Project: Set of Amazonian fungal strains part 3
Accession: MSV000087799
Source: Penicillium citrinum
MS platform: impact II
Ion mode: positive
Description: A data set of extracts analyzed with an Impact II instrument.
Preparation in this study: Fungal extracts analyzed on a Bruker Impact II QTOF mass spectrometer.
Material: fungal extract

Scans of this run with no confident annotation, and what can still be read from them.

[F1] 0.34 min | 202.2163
"202.2164","100" C12H28NO+ (precursor)
"71.0860","87" C5H11+
"85.1013","75" C6H13+
"76.0762","66" C3H10NO+
"72.9371","10"
"141.9579","8"
"71.9298","8"
"72.0886","8"
"83.0863","7" C6H11+
"131.9745","5"
"69.0700","5" C5H9+
"113.9665","4"
"145.0995","3"
"159.9764","3"
"86.1043","3"
"70.9568","3"
"90.9534","3"
"147.9385","2"
"118.9806","2"
"127.1474","2"
"84.0444","2"
"144.9591","2"
"58.0689","2"
"97.9704","2"
"103.9493","2"
"125.1383","2"
"106.9440","2"
"158.9728","2"
"74.9544","2"
"122.1049","2"
"162.9782","2"
"67.0542","2"
"133.0940","2"
"80.9461","2"
"117.9460","2"
"103.0585","2"
Ion C12H28NO+, likely [M+H]+ of C12H27NO; structure open. Estimated probability 0.84.

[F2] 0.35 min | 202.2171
"202.2167","100" C12H28NO+ (precursor)
"76.0762","91" C3H10NO+
"71.0857","67" C5H11+
"85.1010","66" C6H13+
"72.9374","7"
"71.9297","7"
"97.9684","6"
"70.9586","6"
"72.0885","5"
"128.0616","5"
"141.9586","4"
"83.0848","4" C6H11+
"77.0777","4"
"100.9681","4"
"86.1040","3"
"118.9428","3"
"69.0709","3"
"90.9460","2"
"113.9639","2"
"102.9482","2"
"145.1012","2"
"65.0382","2"
"147.1154","2"
"133.1015","2"
"68.9642","2"
"91.0539","2"
"149.1304","2"
"58.0661","2"
"127.0455","2"
"62.9276","2"
"66.0415","2"
"114.9880","2"
"130.9619","2"
"186.1550","2"
"141.0707","2"
"83.9539","2"
Ion C12H28NO+, likely [M+H]+ of C12H27NO; structure open. A better scan would help confirm this. Estimated probability 0.92.

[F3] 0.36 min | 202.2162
"202.2165","100" C12H28NO+ (precursor)
"76.0756","100" C3H10NO+
"85.1015","79" C6H13+
"71.0856","67" C5H11+
"141.9587","9"
"72.9377","9"
"72.0895","9"
"97.9697","8"
"69.0714","7"
"71.9295","6"
"86.1045","5"
"113.9626","5"
"130.9651","4"
"179.0507","4"
"77.0795","3"
"74.9526","3"
"91.0542","3"
"148.9774","3"
"159.9683","3"
"102.9469","3"
"114.9824","3"
"83.0862","2"
"112.9570","2"
"186.1944","2"
"160.1191","2"
"105.9341","2"
"90.0197","2"
"117.0716","2"
"158.9746","2"
"88.9849","2"
"128.0612","2"
"79.9326","2"
"95.0859","2"
"58.0678","2"
"81.0708","2"
"119.0860","2"
Ion C12H28NO+, likely [M+H]+ of C12H27NO; structure open. A better scan would help confirm this. Estimated probability 0.92.

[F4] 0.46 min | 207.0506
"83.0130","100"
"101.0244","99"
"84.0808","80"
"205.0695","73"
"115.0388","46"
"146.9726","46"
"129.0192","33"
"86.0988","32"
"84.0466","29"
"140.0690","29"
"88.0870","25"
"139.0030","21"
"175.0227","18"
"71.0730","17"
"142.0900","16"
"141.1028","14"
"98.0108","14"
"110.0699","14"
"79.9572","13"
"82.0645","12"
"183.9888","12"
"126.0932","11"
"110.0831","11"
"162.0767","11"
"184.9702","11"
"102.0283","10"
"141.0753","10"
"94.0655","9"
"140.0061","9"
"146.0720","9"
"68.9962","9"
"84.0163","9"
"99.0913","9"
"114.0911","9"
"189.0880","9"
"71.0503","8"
By mass alone: 129.0192 C5H5O4+, 115.0388 C5H7O3+, 101.0244 C4H5O3+, 99.0913 C5H11N2+, 83.0130 C4H3O2+, 82.0645 C5H8N+.

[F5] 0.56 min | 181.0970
"104.1070","100"
"136.0750","30" C8H10NO+ (loss of CH3NO)
"119.0490","24" C8H7O+ (loss of CH6N2O)
"69.0334","23" C4H5O+
"181.0978","23" C9H13N2O2+ (precursor)
"91.0546","16" C7H7+ (loss of C2H6N2O2)
"123.0434","14" C7H7O2+ (loss of C2H6N2)
"83.0490","14" C5H7O+ (loss of C4H6N2O)
"85.0290","12" C4H5O2+ (loss of C5H8N2)
"70.0654","11" C4H8N+
"77.0386","10" C6H5+
"95.0480","10"
"109.0759","9" C6H9N2+ (loss of C3H4O2)
"107.0489","9" C7H7O+ (loss of C2H6N2O)
"165.1009","6"
"96.0455","6"
"78.0334","6" C5H4N+
"135.0929","6"
"65.0380","5" C5H5+
"111.0511","5"
"137.0796","5"
"94.0656","5" C6H8N+ (loss of C3H5NO2)
"95.0618","5"
"147.0429","5"
"123.0918","4" C7H11N2+ (loss of C2H2O2)
"81.0444","4" C4H5N2+
"117.0547","4"
"97.0762","4"
"138.0922","4"
"86.0974","4"
"87.0450","4"
"163.1243","3"
"84.0452","3"
"122.0751","3"
"69.0445","3"
"108.0568","3"
The ion is C9H13N2O2+. Estimated probability 0.98.

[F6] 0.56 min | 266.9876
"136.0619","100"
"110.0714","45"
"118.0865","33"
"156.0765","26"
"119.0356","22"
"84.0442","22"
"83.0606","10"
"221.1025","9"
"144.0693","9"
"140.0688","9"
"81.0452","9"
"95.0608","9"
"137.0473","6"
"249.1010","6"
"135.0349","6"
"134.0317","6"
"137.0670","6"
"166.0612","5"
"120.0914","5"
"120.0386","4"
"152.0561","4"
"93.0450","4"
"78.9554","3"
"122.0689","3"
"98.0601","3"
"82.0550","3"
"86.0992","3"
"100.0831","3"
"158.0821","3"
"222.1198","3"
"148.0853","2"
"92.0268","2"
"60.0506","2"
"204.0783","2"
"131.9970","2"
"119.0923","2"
No annotation.

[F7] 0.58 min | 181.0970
"104.1074","100"
"136.0757","41" C8H10NO+ (loss of CH3NO)
"91.0543","34" C7H7+ (loss of C2H6N2O2)
"123.0438","24" C7H7O2+ (loss of C2H6N2)
"119.0494","15" C8H7O+ (loss of CH6N2O)
"83.0487","12" C5H7O+ (loss of C4H6N2O)
"181.0973","12" C9H13N2O2+ (precursor)
"95.0488","11" C6H7O+ (loss of C3H6N2O)
"69.0330","10" C4H5O+
"107.0495","8" C7H7O+ (loss of C2H6N2O)
"125.0704","8" C6H9N2O+ (loss of C3H4O)
"147.0440","7"
"96.0439","6" C5H6NO+ (loss of C4H7NO)
"99.0443","5" C5H7O2+ (loss of C4H6N2)
"137.0657","5"
"81.0326","5" C5H5O+
"85.0274","5" C4H5O2+ (loss of C5H8N2)
"121.0757","5" C7H9N2+ (loss of C2H4O2)
"83.0605","4" C4H7N2+ (loss of C5H6O2)
"94.0644","4" C6H8N+ (loss of C3H5NO2)
"120.0581","4"
"87.0482","4"
"137.0598","4"
"111.0442","4"
"94.0529","4"
"70.0648","4"
"95.0609","3"
"137.1055","3"
"77.0392","3"
"153.1040","3"
"81.0439","2"
"118.0635","2"
"84.0804","2"
"84.0319","2"
"122.0712","2"
"129.0538","2"
The ion is C9H13N2O2+. Estimated probability 0.98.

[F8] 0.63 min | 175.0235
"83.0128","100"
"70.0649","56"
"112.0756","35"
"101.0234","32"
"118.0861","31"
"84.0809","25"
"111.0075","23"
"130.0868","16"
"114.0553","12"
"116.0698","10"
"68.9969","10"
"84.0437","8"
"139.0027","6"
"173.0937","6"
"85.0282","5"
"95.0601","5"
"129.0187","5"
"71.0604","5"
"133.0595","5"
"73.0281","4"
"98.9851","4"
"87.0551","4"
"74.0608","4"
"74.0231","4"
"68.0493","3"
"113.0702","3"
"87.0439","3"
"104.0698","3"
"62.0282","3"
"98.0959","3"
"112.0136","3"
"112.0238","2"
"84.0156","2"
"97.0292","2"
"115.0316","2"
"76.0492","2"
Losses from the precursor: CH2O2 + H2O to 111.0075, C2H2O3 to 101.0234. By mass alone: 111.0075 C5H3O3+, 101.0234 C4H5O3+, 85.0282 C4H5O2+, 83.0128 C4H3O2+.

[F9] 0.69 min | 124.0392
"124.0395","100" C6H6NO2+ (precursor)
"80.0498","79" C5H6N+ (loss of CO2)
"78.0340","54" C5H4N+ (loss of CH2O2)
"81.0509","9"
"96.0443","8" C5H6NO+ (loss of CO)
"97.0483","4"
"79.0408","4"
"94.0660","3"
"110.0844","2"
"95.0678","2"
"122.0224","2"
"66.8979","2"
"122.0608","2"
"64.9264","2"
"108.0430","1"
"109.0757","1"
"83.0603","1"
"95.9976","1"
"109.0431","1"
"62.9569","1"
"79.0034","1"
"82.0518","1"
"78.9190","1"
"70.0655","1"
"82.9395","1"
"107.0607","1"
"122.0955","1"
"80.0123","1"
"83.0439","1"
"105.0480","1"
"110.1199","1"
"52.0283","1"
"109.0158","1"
"77.0924","1"
"84.0467","1"
Ion formula probably C6H6NO2+. May be an in-source fragment. Estimated probability 0.84.

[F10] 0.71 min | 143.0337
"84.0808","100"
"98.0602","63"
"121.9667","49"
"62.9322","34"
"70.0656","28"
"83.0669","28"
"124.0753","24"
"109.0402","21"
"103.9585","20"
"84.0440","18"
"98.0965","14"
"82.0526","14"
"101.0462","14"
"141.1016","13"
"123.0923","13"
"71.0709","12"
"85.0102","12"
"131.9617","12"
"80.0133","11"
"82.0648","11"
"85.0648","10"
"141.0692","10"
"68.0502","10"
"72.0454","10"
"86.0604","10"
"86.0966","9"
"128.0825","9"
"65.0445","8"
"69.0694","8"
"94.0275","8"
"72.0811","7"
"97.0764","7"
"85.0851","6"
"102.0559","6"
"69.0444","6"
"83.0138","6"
By mass alone: 83.0138 C4H3O2+, 80.0133 C4H2NO+, 69.0444 C3H5N2+.

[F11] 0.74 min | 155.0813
"155.0819","100" C7H11N2O2+ (precursor)
"70.0652","79" C4H8N+ (loss of C3H3NO2)
"127.0869","34" C6H11N2O+ (loss of CO)
"82.0654","30" C5H8N+ (loss of C2H3NO2)
"110.0714","19"
"85.0395","14" C3H5N2O+ (loss of C4H6O)
"98.0597","10" C5H8NO+ (loss of C2H3NO)
"99.0919","7" C5H11N2+ (loss of C2O2)
"136.0360","6"
"83.0605","6" C4H7N2+ (loss of C3H4O2)
"95.0600","6" C5H7N2+ (loss of C2H4O2)
"80.0504","6" C5H6N+ (loss of C2H5NO2)
"109.0396","5" C5H5N2O+ (loss of C2H6O)
"71.0689","5"
"115.0875","5"
"82.0543","5"
"153.0643","4"
"135.0645","4"
"83.0725","4"
"135.0312","3"
"107.0619","3"
"111.0393","3"
"68.0508","3"
"153.1029","3"
"137.0762","3"
"136.0769","3"
"81.0463","3"
"128.0892","3"
"95.0248","3"
"109.0756","2"
"108.0440","2"
"128.0708","2"
"93.0449","2"
"110.0350","2"
"111.0561","2"
"153.0399","2"
[M+H]+ of C7H10N2O2; probably Cyclo-prolylglycine, O=C1NCC(=O)N2CCCC12 or a near isomer. Estimated probability 0.82.
Possible structures for C7H10N2O2 [M+H]+ (probability): 0.82 Cyclo-prolylglycine, O=C1NCC(=O)N2CCCC12; 0.18 other

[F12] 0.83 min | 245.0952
"181.0973","100" C9H13N2O2+ (loss of CH4OS)
"70.0652","26" C4H8N+
"125.0710","24" C6H9N2O+
"182.1006","8"
"84.0445","5" C4H6NO+
"100.0761","3"
"98.0604","2"
"153.1022","2"
"126.0743","2"
"179.0815","2"
"153.0668","1"
"112.0502","1"
"116.0706","1"
"71.0684","1"
"68.0492","1"
Tentatively Cyclo(L-Pro-OMet), C[S+]([O-])CCC1NC(=O)C2CCCN2C1=O or a related isomer (C10H16N2O3S, [M+H]+). Estimated probability 0.65.
Possible structures for C10H16N2O3S [M+H]+ (probability): 0.65 Cyclo(L-Pro-OMet), C[S+]([O-])CCC1NC(=O)C2CCCN2C1=O; 0.35 other

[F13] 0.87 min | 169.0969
"70.0652","100" C4H8N+ (loss of C4H5NO2)
"169.0975","49" C8H13N2O2+ (precursor)
"121.0842","39"
"72.0444","16" C3H6NO+ (loss of C5H7NO)
"120.0807","14"
"152.0708","11" C8H10NO2+ (loss of NH3)
"104.0575","10"
"134.0597","9" C8H8NO+ (loss of H2O + NH3)
"98.0602","8" C5H8NO+ (loss of C3H5NO)
"141.1022","7" C7H13N2O+ (loss of CO)
"103.0542","7"
"71.0687","5"
"96.0813","5" C6H10N+ (loss of C2H3NO2)
"77.0386","4" C6H5+ (loss of C2H8N2O2)
"80.0515","4"
"92.0577","4"
"91.0541","4"
"78.0423","4"
"111.0084","2"
"94.0676","2"
"68.0495","2"
"113.1072","2"
"124.0758","2"
"122.0875","2"
"95.0605","1"
"154.0734","1"
"68.9964","1"
"79.0542","1"
"107.0495","1"
"105.0600","1"
"105.0450","1"
"81.0582","1"
"108.0523","1"
Tentatively Cyclo(-Ala-Pro), CC1N=C(O)C2CCCN2C1=O (C8H12N2O2, [M+H]+). Estimated probability 0.65.
Possible structures for C8H12N2O2 [M+H]+ (probability): 0.65 Cyclo(-Ala-Pro), CC1N=C(O)C2CCCN2C1=O; 0.35 other

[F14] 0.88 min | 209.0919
"83.0127","100" C4H3O2+
"101.0233","80" C4H5O3+
"115.0389","76" C5H7O3+ (loss of C5H6N2)
"139.0028","23"
"129.0183","18"
"68.9972","17" C3HO2+
"111.0079","15" C5H3O3+ (loss of C5H10N2)
"116.0429","6"
"70.0653","6" C4H8N+
"143.0339","5"
"102.0263","4"
"84.0164","4"
"181.0971","3"
"192.1024","3"
"149.1072","3"
"73.0284","3"
"84.0447","2"
"125.0709","2"
"157.0127","2"
"69.0329","2"
"146.0616","2"
"112.0113","2"
"175.0249","2"
"125.0232","1"
"190.0881","1"
"109.0753","1"
"150.0562","1"
"153.0183","1"
"123.0916","1"
"85.0165","1"
"191.1183","1"
"130.0218","1"
"175.0621","1"
Ion formula probably C10H13N2O3+. Estimated probability 0.84.

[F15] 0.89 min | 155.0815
"155.0820","100" C7H11N2O2+ (precursor)
"70.0654","97" C4H8N+ (loss of C3H3NO2)
"127.0867","37" C6H11N2O+ (loss of CO)
"82.0670","26"
"110.0727","16"
"99.0921","12" C5H11N2+ (loss of C2O2)
"71.0687","11"
"83.0593","7"
"81.0446","7" C4H5N2+ (loss of C3H6O2)
"98.0603","5" C5H8NO+ (loss of C2H3NO)
"85.0419","5"
"111.0489","5"
"111.0920","4" C6H11N2+ (loss of CO2)
"111.0075","4"
"153.1028","4"
"83.0482","4"
"86.0428","3"
"124.0749","3"
"138.0193","3"
"95.0617","3"
"80.0486","3"
"108.0442","3"
"113.0344","3"
"106.0630","2"
"137.1015","2"
"68.0390","2"
"107.0338","2"
"137.0334","2"
"68.9970","2"
"81.0698","2"
"67.0416","2"
"119.0256","2"
"69.0702","2"
"84.0806","2"
"66.0413","2"
"128.0903","2"
[M+H]+ of C7H10N2O2; probably Cyclo-prolylglycine, O=C1NCC(=O)N2CCCC12 or a near isomer. Estimated probability 0.85.
Possible structures for C7H10N2O2 [M+H]+ (probability): 0.85 Cyclo-prolylglycine, O=C1NCC(=O)N2CCCC12; 0.15 other

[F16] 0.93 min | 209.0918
"83.0127","100" C4H3O2+
"101.0234","90" C4H5O3+
"115.0391","78" C5H7O3+ (loss of C5H6N2)
"139.0033","21"
"129.0187","19"
"68.9970","19" C3HO2+
"70.0651","16" C4H8N+
"111.0078","15" C5H3O3+ (loss of C5H10N2)
"149.1082","14"
"181.0977","8" C9H13N2O2+ (loss of CO)
"84.0445","7" C4H6NO+
"116.0419","7"
"125.0711","5" C6H9N2O+ (loss of C4H4O2)
"102.0274","5"
"140.0058","5"
"209.0952","4"
"121.0761","4"
"157.0130","4"
"190.0890","3"
"146.0612","3"
"109.0767","3"
"143.0335","3"
"84.0160","3"
"130.0653","3"
"191.1176","3"
"124.0753","3"
"163.1238","3"
"159.0690","3"
"175.0623","2"
"120.0439","2"
"153.0691","2"
"153.0191","2"
"151.1234","2"
"73.0317","2"
"95.0595","2"
"123.0917","2"
Ion formula probably C10H13N2O3+. Estimated probability 0.84.
